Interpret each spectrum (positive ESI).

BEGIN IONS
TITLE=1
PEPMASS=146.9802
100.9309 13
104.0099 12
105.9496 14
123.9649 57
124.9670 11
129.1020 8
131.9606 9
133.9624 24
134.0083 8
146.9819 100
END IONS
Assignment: Likely inorganic or metal-containing ion. A better scan would help confirm this. Estimated probability 0.78. RT 397 s.

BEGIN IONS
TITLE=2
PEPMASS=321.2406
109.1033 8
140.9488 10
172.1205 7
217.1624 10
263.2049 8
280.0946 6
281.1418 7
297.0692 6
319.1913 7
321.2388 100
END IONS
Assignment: Composition C18H34NaO3+; not identified further. This ion alone may not settle the call. RT 395 s.

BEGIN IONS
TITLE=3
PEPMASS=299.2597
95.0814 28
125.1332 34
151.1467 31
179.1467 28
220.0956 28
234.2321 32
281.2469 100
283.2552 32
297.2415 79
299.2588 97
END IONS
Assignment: Best ion formula, uncertain: C18H35O3+. RT 397 s.

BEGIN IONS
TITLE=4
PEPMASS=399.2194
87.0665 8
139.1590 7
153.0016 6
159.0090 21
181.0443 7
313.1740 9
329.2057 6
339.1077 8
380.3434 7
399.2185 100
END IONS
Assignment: Best ion formula, uncertain: C24H31O5+. A better scan would help confirm this. RT 395 s.

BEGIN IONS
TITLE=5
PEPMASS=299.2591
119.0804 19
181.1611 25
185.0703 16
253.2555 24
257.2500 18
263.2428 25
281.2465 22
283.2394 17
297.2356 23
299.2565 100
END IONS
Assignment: Composition C18H35O3+; not identified further. Much of the strong signal is not assigned to this ion. RT 395 s.

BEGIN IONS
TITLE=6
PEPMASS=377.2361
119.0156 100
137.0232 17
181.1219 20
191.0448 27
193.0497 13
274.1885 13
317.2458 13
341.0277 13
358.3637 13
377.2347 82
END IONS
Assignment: Best ion formula, uncertain: C19H37O5S+. RT 396 s.

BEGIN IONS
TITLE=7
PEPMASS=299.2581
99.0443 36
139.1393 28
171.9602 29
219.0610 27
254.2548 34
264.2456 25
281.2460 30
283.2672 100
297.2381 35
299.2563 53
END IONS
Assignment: Best ion formula, uncertain: C18H35O3+. Much of the strong signal is not assigned to this ion. RT 398 s.

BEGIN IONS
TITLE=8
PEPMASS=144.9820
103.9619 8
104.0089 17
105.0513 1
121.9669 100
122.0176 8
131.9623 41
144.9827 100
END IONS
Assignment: Likely iron adduct ion: FeC3H7NO2+. A better scan would help confirm this. Estimated probability 0.92. RT 396 s.

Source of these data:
Species: Homo sapiens
Instrument: maXis
Sample metadata: material: saliva; method: C18 reverse phase, ESI positive, maXis; extract: methanol-water (4:1)
Dataset: Children Saliva
Tags: Saliva Childhood Caries Health
Repository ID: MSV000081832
